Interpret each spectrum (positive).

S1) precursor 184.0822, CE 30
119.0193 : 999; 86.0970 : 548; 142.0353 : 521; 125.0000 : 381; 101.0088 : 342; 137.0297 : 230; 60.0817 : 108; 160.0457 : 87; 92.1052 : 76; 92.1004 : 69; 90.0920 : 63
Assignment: Neutral losses: C3H6 to 142.0353. The spectrum may be mixed. Retention 1.6 min.

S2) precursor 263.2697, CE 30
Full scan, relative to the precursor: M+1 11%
132.1385 : 999 C7H18NO+; 161.0662 : 145; 146.1537 : 103; 119.0193 : 101; 164.9299 : 57; 101.0090 : 53; 189.8358 : 46; 160.0977 : 41; 51.0486 : 34
Assignment: Best ion formula, uncertain: C14H35N2O2+. Estimated probability 0.83. Retention 1.6 min.

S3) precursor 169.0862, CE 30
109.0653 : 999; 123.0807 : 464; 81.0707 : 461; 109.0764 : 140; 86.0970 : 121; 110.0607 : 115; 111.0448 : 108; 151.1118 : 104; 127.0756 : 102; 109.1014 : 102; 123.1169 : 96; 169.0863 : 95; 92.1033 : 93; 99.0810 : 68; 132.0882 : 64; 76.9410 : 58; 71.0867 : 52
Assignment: Neutral losses: CH2O2 to 123.0807, C2H4O2 to 109.0653. Fragments with one fitting formula: 111.0448 C6H7O2+, 110.0607 C6H8NO+, 109.1014 C8H13+, 109.0764 C6H9N2+, 109.0653 C7H9O+, 99.0810 C6H11O+, 81.0707 C6H9+, 71.0867 C5H11+. The spectrum may be mixed. Retention 1.6 min.

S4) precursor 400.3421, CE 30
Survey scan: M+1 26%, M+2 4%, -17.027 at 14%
85.0292 : 999 C4H5O2+; 400.3421 : 721 precursor; 88.1125 : 503 C5H14N+; 247.9746 : 337; 345.8015 : 311; 68.0019 : 259; 60.0273 : 239
Assignment: Best ion formula, uncertain: C23H46NO4+. Estimated probability 0.88. Retention 1.6 min.

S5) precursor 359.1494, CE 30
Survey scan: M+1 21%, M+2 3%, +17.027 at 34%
91.0549 : 999 C7H7+; 59.0612 : 130; 81.0342 : 54 C5H5O+; 105.0342 : 43 C7H5O+; 55.0073 : 39
Assignment: Ion C20H23O6+, likely [M+H]+ of C20H22O6; structure open. Estimated probability 0.86. Retention 1.5 min.
Ranked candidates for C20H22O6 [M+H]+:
- 30% OCC(O)C1OC(c2ccccc2)OC2COC(c3ccccc3)OC21
- 4% OC1COC(c2ccccc2)OC2COC(c3ccccc3)OC2C1O
- 3% OCC1OC(c2ccccc2)OC2C(CO)OC(c3ccccc3)OC12
- 3% OCC1OC(c2ccccc2)OC1C1OC(c2ccccc2)OC1CO
- 3% OCC1OC(c2ccccc2)OC(C2COC(c3ccccc3)O2)C1O
- 57% none of these

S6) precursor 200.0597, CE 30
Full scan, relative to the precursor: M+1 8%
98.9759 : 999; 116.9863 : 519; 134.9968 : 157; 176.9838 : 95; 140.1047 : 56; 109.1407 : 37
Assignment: Reads as calcium adduct ion (CaC7H14NO3+). Estimated probability 0.78. Retention 1.6 min.

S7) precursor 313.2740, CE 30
91.0549 : 999 C7H7+; 149.0237 : 377; 95.0859 : 370 C7H11+; 109.1022 : 345 C8H13+; 313.2734 : 302 precursor; 85.0654 : 286 C5H9O+; 69.0707 : 270 C5H9+; 92.1018 : 267; 78.9500 : 226; 72.0828 : 214; 81.0707 : 205 C6H9+; 58.0567 : 192
Assignment: A weak lead: FA 18:1;O methyl ester, C19H36O3, [M+H]+. Estimated probability 0.52. The spectrum may be mixed. Retention 1.6 min.

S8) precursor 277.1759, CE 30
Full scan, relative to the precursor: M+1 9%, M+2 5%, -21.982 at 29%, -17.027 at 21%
174.1129 : 999 C8H16NO3+; 277.1759 : 996 precursor; 100.0764 : 559 C5H10NO+; 130.0865 : 470 C6H12NO2+; 146.1537 : 362; 92.1020 : 228; 107.8530 : 221; 128.8507 : 196; 52.0361 : 144
Assignment: Best ion formula, uncertain: C12H25N2O5+. Estimated probability 0.81. Retention 1.5 min.

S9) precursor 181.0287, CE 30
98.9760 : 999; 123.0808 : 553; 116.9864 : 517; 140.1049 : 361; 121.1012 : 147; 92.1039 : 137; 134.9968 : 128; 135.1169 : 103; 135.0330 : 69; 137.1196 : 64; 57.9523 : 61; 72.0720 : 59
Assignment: Reads as calcium adduct ion (CaC6H9N2O2+). Estimated probability 0.53. The spectrum may be mixed. Retention 1.6 min.

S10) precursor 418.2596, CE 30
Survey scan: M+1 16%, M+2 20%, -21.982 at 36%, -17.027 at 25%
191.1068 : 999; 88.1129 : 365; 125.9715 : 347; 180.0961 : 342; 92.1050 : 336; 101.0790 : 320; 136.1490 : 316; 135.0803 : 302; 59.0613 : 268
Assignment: Best ion formula, uncertain: C24H36NO5+. This ion alone may not settle the call. Some main peaks are unassigned, so the spectrum may be mixed. Retention 1.5 min.

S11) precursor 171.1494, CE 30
171.1494 : 999 precursor; 89.0716 : 769 C3H9N2O+; 72.0452 : 395 C3H6NO+; 111.0812 : 211 C7H11O+; 83.0862 : 169 C6H11+; 113.0601 : 115; 107.0859 : 105 C8H11+; 70.9733 : 78; 127.0960 : 72; 73.9801 : 66; 97.8913 : 60; 91.1039 : 59
Assignment: [M+H]+ of C9H18N2O; best candidate, uncertain: 3-Cyclohexyl-1,1-dimethylurea, CN(C)C(=O)NC1CCCCC1. Estimated probability 0.63. The spectrum may be mixed. Retention 1.5 min.
Ranked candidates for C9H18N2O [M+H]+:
- 63% 3-Cyclohexyl-1,1-dimethylurea, CN(C)C(=O)NC1CCCCC1
- 37% none of these

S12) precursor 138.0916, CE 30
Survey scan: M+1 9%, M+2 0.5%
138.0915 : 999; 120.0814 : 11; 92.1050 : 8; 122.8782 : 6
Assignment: Ion C8H12NO+, likely [M+H]+ of C8H11NO; structure open. Retention 1.6 min.

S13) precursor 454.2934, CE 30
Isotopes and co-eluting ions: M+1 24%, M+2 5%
313.2742 : 999 C19H37O3+; 62.0610 : 182 C2H8NO+; 282.2821 : 142; 62.0126 : 93
Assignment: A weak lead: LPE 16:0, C21H44NO7P, [M+H]+. Estimated probability 0.58. Retention 1.5 min.

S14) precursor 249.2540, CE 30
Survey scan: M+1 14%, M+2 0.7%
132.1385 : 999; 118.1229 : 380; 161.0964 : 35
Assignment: Fragments with one fitting formula: 132.1385 C7H18NO+, 118.1229 C6H16NO+. Retention 1.6 min.

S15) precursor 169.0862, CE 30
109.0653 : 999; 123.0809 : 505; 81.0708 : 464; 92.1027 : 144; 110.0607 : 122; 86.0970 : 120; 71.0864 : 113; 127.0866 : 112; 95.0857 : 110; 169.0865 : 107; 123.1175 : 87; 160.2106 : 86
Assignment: Neutral losses: CH2O2 to 123.0809, C2H4O2 to 109.0653. Fragments with one fitting formula: 110.0607 C6H8NO+, 109.0653 C7H9O+, 95.0857 C7H11+, 81.0708 C6H9+, 71.0864 C5H11+. The spectrum may be mixed. Retention 1.5 min.

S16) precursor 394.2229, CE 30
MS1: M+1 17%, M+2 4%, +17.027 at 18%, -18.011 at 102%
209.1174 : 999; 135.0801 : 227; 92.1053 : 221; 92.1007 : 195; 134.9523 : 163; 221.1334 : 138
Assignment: Best ion formula, uncertain: C21H32NO6+. This scan alone may not settle the call. Retention 1.5 min.

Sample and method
Organism or sample type: Homo sapiens
Acquired on: Thermo Q Exactive Orbitrap
Method: positive ion mode, C18 reversed phase
Strain: A375
Extract: methanol
Material: melanoma cells
Sample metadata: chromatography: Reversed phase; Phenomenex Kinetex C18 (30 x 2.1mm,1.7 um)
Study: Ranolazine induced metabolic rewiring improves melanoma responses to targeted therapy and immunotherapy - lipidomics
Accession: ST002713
